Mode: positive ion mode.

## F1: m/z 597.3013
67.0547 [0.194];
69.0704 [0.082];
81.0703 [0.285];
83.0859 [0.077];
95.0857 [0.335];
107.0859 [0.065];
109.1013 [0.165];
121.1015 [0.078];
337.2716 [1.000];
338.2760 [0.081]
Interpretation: Likely the lipid LPI 18:2 (C27H49O12P, [M+H]+). Estimated probability 0.83. tR 8.7 min.
Peaks:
  67.0547 C5H7+
  69.0704 C5H9+
  81.0703 C6H9+
  83.0859 C6H11+
  95.0857 C7H11+
  107.0859 C8H11+
  109.1013 C8H13+
  121.1015 C9H13+
  337.2716 C21H37O3+

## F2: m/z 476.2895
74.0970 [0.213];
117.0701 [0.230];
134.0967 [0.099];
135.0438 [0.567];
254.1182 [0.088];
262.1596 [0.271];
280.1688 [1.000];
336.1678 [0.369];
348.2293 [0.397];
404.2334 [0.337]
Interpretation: Ion formula probably C29H38N3O3+. Estimated probability 0.61. tR 8.7 min.
Peaks:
  74.0970 C4H12N+
  117.0701 C9H9+
  134.0967 C9H12N+
  135.0438 C8H7O2+
  254.1182 C16H16NO2+
  262.1596 C19H20N+
  280.1688 C19H22NO+ loss of C10H16N2O2
  348.2293 C19H30N3O3+ loss of C10H8
  404.2334 C25H30N3O2+ loss of C4H8O

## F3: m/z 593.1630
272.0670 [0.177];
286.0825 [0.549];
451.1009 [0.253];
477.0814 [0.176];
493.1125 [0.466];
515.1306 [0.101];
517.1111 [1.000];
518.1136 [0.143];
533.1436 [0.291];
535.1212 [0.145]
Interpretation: Tentatively aurasperone C, COc1cc(OC)c2c(O)c3c(c(-c4c(O)cc5cc6c(c(O)c5c4OC)C(=O)CC(C)(O)O6)c2c1)OC(C)(O)CC3=O or a related isomer (C31H28O12, [M+H]+). Estimated probability 0.52. tR 8.7 min.
Ranked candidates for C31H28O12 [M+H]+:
  aurasperone C, COc1cc(OC)c2c(O)c3c(c(-c4c(O)cc5cc6c(c(O)c5c4OC)C(=O)CC(C)(O)O6)c2c1)OC(C)(O)CC3=O 0.35
  not listed 0.65
Peaks:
  272.0670 C15H12O5+•
  286.0825 C16H14O5+•
  451.1009 C24H19O9+ loss of C7H10O3
  477.0814 C25H17O10+ loss of C6H12O2
  493.1125 C26H21O10+ loss of C5H8O2
  515.1306 C29H23O9+ loss of C2H6O3
  517.1111 C28H21O10+ loss of C3H8O2
  533.1436 C29H25O10+ loss of C2H4O2
  535.1212 C28H23O11+ loss of C3H6O

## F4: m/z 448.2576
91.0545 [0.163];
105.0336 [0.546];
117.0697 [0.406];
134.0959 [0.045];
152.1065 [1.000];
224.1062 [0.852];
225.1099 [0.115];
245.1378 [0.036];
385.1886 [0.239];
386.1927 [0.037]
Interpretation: Ion formula probably C27H34N3O3+. Estimated probability 0.57. tR 8.7 min.
Peaks:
  91.0545 C7H7+
  105.0336 C7H5O+
  117.0697 C9H9+
  134.0959 C9H12N+
  152.1065 C9H14NO+
  224.1062 C15H14NO+
  385.1886 C25H25N2O2+ loss of C2H9NO

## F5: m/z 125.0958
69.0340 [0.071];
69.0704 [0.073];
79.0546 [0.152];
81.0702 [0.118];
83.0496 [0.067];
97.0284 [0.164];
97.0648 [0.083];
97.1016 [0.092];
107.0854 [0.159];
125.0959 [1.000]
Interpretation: Ion formula C8H13O+; adduct and structure open. May be an in-source fragment. Estimated probability 1.00. tR 8.7 min.
Peaks:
  69.0340 C4H5O+ loss of C4H8
  69.0704 C5H9+ loss of C3H4O
  79.0546 C6H7+ loss of C2H6O
  81.0702 C6H9+ loss of C2H4O
  83.0496 C5H7O+ loss of C3H6
  97.0648 C6H9O+ loss of C2H4
  97.1016 C7H13+ loss of CO
  107.0854 C8H11+ loss of H2O
  125.0959 precursor

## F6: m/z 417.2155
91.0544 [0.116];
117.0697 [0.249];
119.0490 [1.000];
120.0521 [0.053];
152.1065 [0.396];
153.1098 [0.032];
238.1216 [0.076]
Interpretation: Tentatively Cc1cccc(C(=O)NC(Cc2ccccc2)C(=O)NC(CO)Cc2ccccc2)c1 or a related isomer (C26H28N2O3, [M+H]+). Estimated probability 0.51. tR 8.8 min.
Ranked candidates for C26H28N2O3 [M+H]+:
  Cc1ccc(C(=O)NC(Cc2ccccc2)C(=O)NC(CO)Cc2ccccc2)cc1 0.25
  Cc1cccc(C(=O)NC(Cc2ccccc2)C(=O)NC(CO)Cc2ccccc2)c1 0.19
  not listed 0.56
Peaks:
  91.0544 C7H7+
  117.0697 C9H9+
  119.0490 C8H7O+
  152.1065 C9H14NO+
  238.1216 C16H16NO+ loss of C10H13NO2

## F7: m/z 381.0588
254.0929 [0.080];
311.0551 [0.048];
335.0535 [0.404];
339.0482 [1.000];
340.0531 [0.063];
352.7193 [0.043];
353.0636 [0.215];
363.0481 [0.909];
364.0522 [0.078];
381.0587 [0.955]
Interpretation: Ion C20H13O8+, likely [M+H]+ of C20H12O8; structure open. Estimated probability 0.85. tR 8.8 min.
Peaks:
  311.0551 C17H11O6+ loss of C3H2O2
  335.0535 C19H11O6+ loss of CH2O2
  339.0482 C18H11O7+ loss of C2H2O
  353.0636 C19H13O7+ loss of CO
  363.0481 C20H11O7+ loss of H2O
  381.0587 precursor

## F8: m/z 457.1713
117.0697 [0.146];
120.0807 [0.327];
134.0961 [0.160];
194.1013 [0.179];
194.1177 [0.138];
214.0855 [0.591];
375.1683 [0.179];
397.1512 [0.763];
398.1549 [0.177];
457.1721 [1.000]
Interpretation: Ion C25H26N2NaO5+, likely [M+Na]+ of C25H26N2O5; structure open. Class: Carboxylic acids and derivatives. This ion alone may not settle the call. Estimated probability 0.90. tR 8.8 min.
Peaks:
  117.0697 C9H9+
  120.0807 C8H10N+
  134.0961 C9H12N+
  194.1013 C7H16NO5+
  194.1177 C11H16NO2+
  214.0855 C13H12NO2+
  397.1512 C23H22N2NaO3+ loss of C2H4O2
  457.1721 precursor

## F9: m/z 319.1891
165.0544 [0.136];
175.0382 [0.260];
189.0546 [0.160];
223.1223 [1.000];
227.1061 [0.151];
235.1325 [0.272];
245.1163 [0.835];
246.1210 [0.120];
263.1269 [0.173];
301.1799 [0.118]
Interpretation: Ion C19H27O4+, likely [M+H]+ of C19H26O4; structure open. Estimated probability 0.72. tR 8.9 min.
Peaks:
  165.0544 C9H9O3+ loss of C10H18O
  175.0382 C10H7O3+ loss of C9H20O
  189.0546 C11H9O3+ loss of C8H18O
  235.1325 C14H19O3+ loss of C5H8O
  245.1163 C15H17O3+ loss of C4H10O
  263.1269 C15H19O4+ loss of C4H8
  301.1799 C19H25O3+ loss of H2O

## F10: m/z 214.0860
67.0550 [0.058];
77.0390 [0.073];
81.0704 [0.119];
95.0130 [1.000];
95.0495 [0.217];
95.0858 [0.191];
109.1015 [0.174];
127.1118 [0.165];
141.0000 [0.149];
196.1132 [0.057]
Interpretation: Ion formula probably C13H12NO2+. Estimated probability 0.79. tR 8.9 min.
Peaks:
  67.0550 C5H7+ loss of C8H5NO2
  77.0390 C6H5+ loss of C7H7NO2
  95.0130 C5H3O2+ loss of C8H9N
  95.0495 C6H7O+ loss of C7H5NO

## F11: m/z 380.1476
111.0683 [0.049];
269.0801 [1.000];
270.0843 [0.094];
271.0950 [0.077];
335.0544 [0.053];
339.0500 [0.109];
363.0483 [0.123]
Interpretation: Ion formula probably C22H22NO5+. Estimated probability 0.79. tR 8.9 min.
Peaks:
  269.0801 C16H13O4+ loss of C6H9NO
  271.0950 C16H15O4+ loss of C6H7NO

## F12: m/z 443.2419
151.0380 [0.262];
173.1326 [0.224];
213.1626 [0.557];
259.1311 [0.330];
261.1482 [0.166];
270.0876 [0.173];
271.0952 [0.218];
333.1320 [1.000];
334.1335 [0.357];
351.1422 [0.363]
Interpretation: Ion formula probably C26H35O6+. Estimated probability 0.69. tR 8.9 min.
Ranked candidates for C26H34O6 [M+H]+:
  Cinobufagin, CC(=O)OC1C(c2ccc(=O)oc2)C2(C)CCC3C(CCC4CC(O)CCC43C)C23OC13 0.26
  CC(=O)OC1CCC2(C)C(CCC3C2CCC2(C)C(c4ccc(=O)oc4)C(O)C4OC342)C1 0.12
  CC(=O)OC1C(c2ccoc(=O)c2)C2(C)CCC3C(CCC4CC(O)CCC43C)C23OC13 0.06
  not listed 0.56
Peaks:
  151.0380 C8H7O3+
  173.1326 C13H17+
  213.1626 C16H21+
  259.1311 C16H19O3+ loss of C10H16O3
  261.1482 C16H21O3+ loss of C10H14O3
  270.0876 C16H14O4+•
  271.0952 C16H15O4+ loss of C10H20O2
  333.1320 C18H21O6+ loss of C8H14

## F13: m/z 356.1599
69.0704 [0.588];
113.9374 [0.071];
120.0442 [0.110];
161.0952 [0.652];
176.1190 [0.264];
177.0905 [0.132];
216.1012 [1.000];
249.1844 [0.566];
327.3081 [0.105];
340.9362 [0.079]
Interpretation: [M+H]+ of C19H21N3O4; best candidate, uncertain: Golmaenone, C=CC(C)(C)C(=O)Nc1ccccc1C(=O)C=C1NC(=O)C(C)NC1=O. Estimated probability 0.63. tR 8.9 min.
Ranked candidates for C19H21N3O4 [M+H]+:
  Golmaenone, C=CC(C)(C)C(=O)Nc1ccccc1C(=O)C=C1NC(=O)C(C)NC1=O 0.63
  not listed 0.37
Peaks:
  69.0704 C5H9+
  120.0442 C7H6NO+
  161.0952 C11H13O+ loss of C8H9N3O3
  176.1190 C12H16O+•
  177.0905 C11H13O2+ loss of C8H9N3O2
  216.1012 C13H14NO2+ loss of C6H8N2O2

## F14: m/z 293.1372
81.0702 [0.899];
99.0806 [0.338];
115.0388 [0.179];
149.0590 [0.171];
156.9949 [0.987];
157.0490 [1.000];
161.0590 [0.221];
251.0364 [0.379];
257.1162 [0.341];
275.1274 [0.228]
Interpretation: Tentatively Cladosporin, CC1CCCC(CC2Cc3cc(O)cc(O)c3C(=O)O2)O1 or a related isomer (C16H20O5, [M+H]+). Estimated probability 0.52. tR 9.0 min.
Ranked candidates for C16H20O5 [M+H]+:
  Cladosporin, CC1CCCC(CC2Cc3cc(O)cc(O)c3C(=O)O2)O1 0.25
  not listed 0.75
Peaks:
  81.0702 C6H9+
  99.0806 C6H11O+ loss of C10H10O4
  115.0388 C5H7O3+ loss of C11H14O2
  149.0590 C9H9O2+ loss of C7H12O3
  157.0490 C7H9O4+ loss of C9H12O
  161.0590 C10H9O2+ loss of C6H12O3
  257.1162 C16H17O3+ loss of 2 H2O
  275.1274 C16H19O4+ loss of H2O

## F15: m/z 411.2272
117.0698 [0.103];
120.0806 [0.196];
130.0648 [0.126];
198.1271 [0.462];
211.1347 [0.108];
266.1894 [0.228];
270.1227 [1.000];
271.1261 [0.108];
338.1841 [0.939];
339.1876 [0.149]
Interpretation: Low-mass fragments fit 130.0648 C9H8N+, 120.0806 C8H10N+, 117.0698 C9H9+. tR 9.0 min.

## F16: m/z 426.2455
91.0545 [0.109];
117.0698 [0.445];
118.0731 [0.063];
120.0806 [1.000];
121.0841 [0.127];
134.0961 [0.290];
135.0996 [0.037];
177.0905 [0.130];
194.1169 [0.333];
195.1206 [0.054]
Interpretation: Ion formula probably C25H33N2O4+. The selected precursor is its M+1 isotope peak. Estimated probability 0.76. tR 9.0 min.

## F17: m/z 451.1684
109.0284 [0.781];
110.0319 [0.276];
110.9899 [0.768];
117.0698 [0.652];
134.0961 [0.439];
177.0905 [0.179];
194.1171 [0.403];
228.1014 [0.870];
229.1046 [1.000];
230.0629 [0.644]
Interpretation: Candidate ion formulas, none certain: C25H27N2O4S+ (92% of fragment height). Low-mass fragments fit 134.0961 C9H12N+, 117.0698 C9H9+, 109.0284 C6H5O2+. tR 9.0 min.

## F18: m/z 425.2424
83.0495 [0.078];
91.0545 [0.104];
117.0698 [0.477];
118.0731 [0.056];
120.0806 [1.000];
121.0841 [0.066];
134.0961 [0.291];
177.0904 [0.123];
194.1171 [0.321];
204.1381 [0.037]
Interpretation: Ion formula probably C25H33N2O4+. Estimated probability 0.79. tR 9.0 min.
Peaks:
  83.0495 C5H7O+
  91.0545 C7H7+
  117.0698 C9H9+
  120.0806 C8H10N+
  134.0961 C9H12N+
  177.0904 C11H13O2+
  194.1171 C11H16NO2+

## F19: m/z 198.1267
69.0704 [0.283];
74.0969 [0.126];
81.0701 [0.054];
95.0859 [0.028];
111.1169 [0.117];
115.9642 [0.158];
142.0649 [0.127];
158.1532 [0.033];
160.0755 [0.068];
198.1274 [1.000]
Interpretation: Ion formula probably C14H16N+. This scan alone may not settle the call. tR 9.0 min.

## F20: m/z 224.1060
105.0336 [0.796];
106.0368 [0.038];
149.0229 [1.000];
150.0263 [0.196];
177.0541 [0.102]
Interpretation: Ion formula probably C15H14NO+. The call may need more than this one scan. Some main peaks are unassigned, so the spectrum may be mixed. tR 9.1 min.

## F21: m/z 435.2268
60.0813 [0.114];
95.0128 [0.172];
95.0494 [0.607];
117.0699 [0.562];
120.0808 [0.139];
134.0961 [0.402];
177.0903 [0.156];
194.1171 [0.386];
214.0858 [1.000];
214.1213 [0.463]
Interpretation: Ion formula probably C26H31N2O4+. Estimated probability 0.65. tR 9.1 min.
Peaks:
  60.0813 C3H10N+
  95.0128 C5H3O2+
  95.0494 C6H7O+
  117.0699 C9H9+
  120.0808 C8H10N+
  134.0961 C9H12N+
  177.0903 C11H13O2+
  194.1171 C11H16NO2+
  214.0858 C13H12NO2+
  214.1213 C14H16NO+

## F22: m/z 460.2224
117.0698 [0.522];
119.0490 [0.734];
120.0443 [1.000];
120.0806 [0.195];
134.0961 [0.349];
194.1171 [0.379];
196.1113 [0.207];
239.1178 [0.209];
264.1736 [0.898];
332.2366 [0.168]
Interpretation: Candidate ion formulas, none certain: C27H30N3O4+ (95% of fragment height). Low-mass fragments fit 134.0961 C9H12N+, 120.0806 C8H10N+, 117.0698 C9H9+. tR 9.1 min.

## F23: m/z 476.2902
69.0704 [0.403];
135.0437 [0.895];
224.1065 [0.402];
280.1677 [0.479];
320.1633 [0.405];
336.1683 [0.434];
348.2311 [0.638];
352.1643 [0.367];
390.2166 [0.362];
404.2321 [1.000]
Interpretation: Ion C29H38N3O3+, likely [M+H]+ of C29H37N3O3; structure open. This scan alone may not settle the call. Estimated probability 0.89. tR 9.1 min.
Peaks:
  69.0704 C5H9+
  135.0437 C8H7O2+
  224.1065 C15H14NO+
  280.1677 C19H22NO+ loss of C10H16N2O2
  320.1633 C21H22NO2+ loss of C8H16N2O
  336.1683 C20H22N3O2+ loss of C9H16O
  348.2311 C24H30NO+ loss of C5H8N2O2
  352.1643 C20H22N3O3+ loss of C9H16
  390.2166 C24H28N3O2+ loss of C5H10O
  404.2321 C25H30N3O2+ loss of C4H8O

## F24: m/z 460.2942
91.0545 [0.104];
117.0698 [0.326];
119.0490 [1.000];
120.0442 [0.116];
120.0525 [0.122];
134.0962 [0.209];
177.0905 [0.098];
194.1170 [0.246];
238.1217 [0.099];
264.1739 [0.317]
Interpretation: Ion C29H38N3O2+, likely [M+H]+ of C29H37N3O2; structure open. Estimated probability 0.79. tR 9.1 min.
Peaks:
  91.0545 C7H7+
  117.0698 C9H9+
  119.0490 C8H7O+
  120.0442 C7H6NO+
  134.0962 C9H12N+
  177.0905 C11H13O2+
  194.1170 C11H16NO2+
  238.1217 C16H16NO+
  264.1739 C19H22N+ loss of C10H16N2O2

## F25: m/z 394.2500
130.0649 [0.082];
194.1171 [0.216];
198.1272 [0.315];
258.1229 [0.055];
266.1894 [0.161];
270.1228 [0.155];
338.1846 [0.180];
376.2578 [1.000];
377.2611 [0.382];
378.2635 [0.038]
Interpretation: Ion C24H32N3O2+, likely [M+H]+ of C24H31N3O2; structure open. Some main peaks are unassigned, so the spectrum may be mixed. tR 9.1 min.

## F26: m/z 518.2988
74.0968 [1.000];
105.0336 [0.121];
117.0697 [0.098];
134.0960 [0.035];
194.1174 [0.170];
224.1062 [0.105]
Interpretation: Candidate ion formulas, none certain: C31H40N3O4+ (86% of fragment height). Low-mass fragments fit 117.0697 C9H9+, 74.0968 C4H12N+. tR 9.1 min.

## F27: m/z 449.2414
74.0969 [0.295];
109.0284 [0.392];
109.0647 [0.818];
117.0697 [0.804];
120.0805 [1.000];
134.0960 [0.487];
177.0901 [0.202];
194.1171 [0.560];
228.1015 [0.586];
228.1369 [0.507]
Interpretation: Ion C27H33N2O4+, likely [M+H]+ of C27H32N2O4; structure open. Estimated probability 0.84. tR 9.2 min.
Peaks:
  74.0969 C4H12N+
  109.0284 C6H5O2+
  109.0647 C7H9O+
  117.0697 C9H9+
  120.0805 C8H10N+
  134.0960 C9H12N+
  177.0901 C11H13O2+
  194.1171 C11H16NO2+
  228.1015 C14H14NO2+
  228.1369 C15H18NO+

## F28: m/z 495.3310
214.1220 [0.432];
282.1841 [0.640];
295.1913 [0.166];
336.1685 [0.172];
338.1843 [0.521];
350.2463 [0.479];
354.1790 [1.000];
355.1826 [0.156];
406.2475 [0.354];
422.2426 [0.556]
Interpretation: Tentatively 29-hydroxyechinulin, C=CC(C)(C)c1[nH]c2c(CC=C(C)CO)cc(CC=C(C)C)cc2c1CC1NC(=O)C(C)NC1=O or a related isomer (C29H39N3O3, [M+NH4]+). Estimated probability 0.51. tR 9.3 min.
Ranked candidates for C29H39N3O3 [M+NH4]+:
  29-hydroxyechinulin, C=CC(C)(C)c1[nH]c2c(CC=C(C)CO)cc(CC=C(C)C)cc2c1CC1NC(=O)C(C)NC1=O 0.11
  not listed 0.89
Peaks:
  214.1220 C14H16NO+
  282.1841 C19H24NO+
  295.1913 C18H23N4+
  336.1685 C20H22N3O2+ loss of C9H21NO
  338.1843 C20H24N3O2+ loss of C9H19NO
  350.2463 C24H32NO+ loss of C5H11N3O2
  354.1790 C20H24N3O3+ loss of C9H19N
  406.2475 C25H32N3O2+ loss of C4H11NO
  422.2426 C25H32N3O3+ loss of C4H11N

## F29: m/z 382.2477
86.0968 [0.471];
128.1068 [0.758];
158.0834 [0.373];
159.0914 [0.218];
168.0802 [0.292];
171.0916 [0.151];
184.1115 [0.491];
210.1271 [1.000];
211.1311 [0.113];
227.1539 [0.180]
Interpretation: Candidate ion formulas, none certain: C23H32N3O2+ (87% of fragment height). The first would be C23H31N3O2 as [M+H]+. Assuming C23H32N3O2+: fragment formulas: 227.1539 C15H19N2+, 210.1271 C15H16N+, 184.1115 C13H14N+, 171.0916 C11H11N2+, 168.0802 C12H10N+, 159.0914 C10H11N2+, 128.1068 C7H14NO+, 86.0968 C5H12N+. tR 9.3 min.

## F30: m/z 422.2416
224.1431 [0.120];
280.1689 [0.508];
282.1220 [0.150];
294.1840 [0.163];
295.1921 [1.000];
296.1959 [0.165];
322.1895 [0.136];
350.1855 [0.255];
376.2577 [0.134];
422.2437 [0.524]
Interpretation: Ion formula probably C23H37NO4P+. May be an in-source fragment. Estimated probability 0.82. tR 9.3 min.
Peaks:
  224.1431 C16H18N+ loss of C7H19O4P
  295.1921 C20H25NO+•
  350.1855 C19H29NO3P+ loss of C4H8O
  422.2437 precursor

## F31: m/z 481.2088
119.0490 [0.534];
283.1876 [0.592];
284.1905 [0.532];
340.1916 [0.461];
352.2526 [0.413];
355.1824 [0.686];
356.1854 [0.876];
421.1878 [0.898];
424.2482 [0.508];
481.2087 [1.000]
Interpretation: Ion formula C28H30N2NaO4+; adduct and structure open. This ion alone may not settle the call. tR 9.3 min.

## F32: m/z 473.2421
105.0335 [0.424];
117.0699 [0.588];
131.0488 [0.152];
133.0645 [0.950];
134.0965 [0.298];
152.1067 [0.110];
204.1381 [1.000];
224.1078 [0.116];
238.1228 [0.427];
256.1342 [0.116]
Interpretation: [M+H]+ of C29H32N2O4; probably Hypothallin, CC(C)CC(NC(=O)c1ccccc1)C(=O)OCC(Cc1ccccc1)NC(=O)c1ccccc1 or a near isomer. Estimated probability 0.77. tR 9.3 min.
Ranked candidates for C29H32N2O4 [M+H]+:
  Hypothallin, CC(C)CC(NC(=O)c1ccccc1)C(=O)OCC(Cc1ccccc1)NC(=O)c1ccccc1 0.77
  not listed 0.23
Peaks:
  105.0335 C7H5O+
  117.0699 C9H9+
  131.0488 C9H7O+
  133.0645 C9H9O+
  134.0965 C9H12N+
  152.1067 C9H14NO+
  204.1381 C13H18NO+
  224.1078 C15H14NO+
  238.1228 C16H16NO+

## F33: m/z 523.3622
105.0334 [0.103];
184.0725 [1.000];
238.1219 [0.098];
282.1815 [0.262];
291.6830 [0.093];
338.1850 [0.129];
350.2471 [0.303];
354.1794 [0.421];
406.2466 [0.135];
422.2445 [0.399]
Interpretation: Not annotated. tR 9.3 min.

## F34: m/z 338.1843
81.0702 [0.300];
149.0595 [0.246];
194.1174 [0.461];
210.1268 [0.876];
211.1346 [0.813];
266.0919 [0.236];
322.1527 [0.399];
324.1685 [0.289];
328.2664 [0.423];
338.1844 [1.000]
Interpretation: Ion formula probably C20H24N3O2+. May be an in-source fragment. Estimated probability 0.59. tR 9.4 min.
Peaks:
  81.0702 C6H9+
  149.0595 C9H9O2+ loss of C11H15N3
  194.1174 C11H16NO2+ loss of C9H8N2
  210.1268 C15H16N+ loss of C5H8N2O2
  211.1346 C15H17N+•
  266.0919 C15H12N3O2+ loss of C5H12
  324.1685 C19H22N3O2+ loss of CH2
  338.1844 precursor

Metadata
Listed for the study as a whole: Bacteria, Fungi
Instrument: Q Exactive Plus
Preparation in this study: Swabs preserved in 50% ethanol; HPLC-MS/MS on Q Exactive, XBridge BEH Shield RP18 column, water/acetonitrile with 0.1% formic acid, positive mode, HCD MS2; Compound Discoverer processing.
Material: building material coupon swab
Setting: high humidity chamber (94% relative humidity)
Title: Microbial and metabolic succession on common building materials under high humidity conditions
Tags: metabolomics, built environment
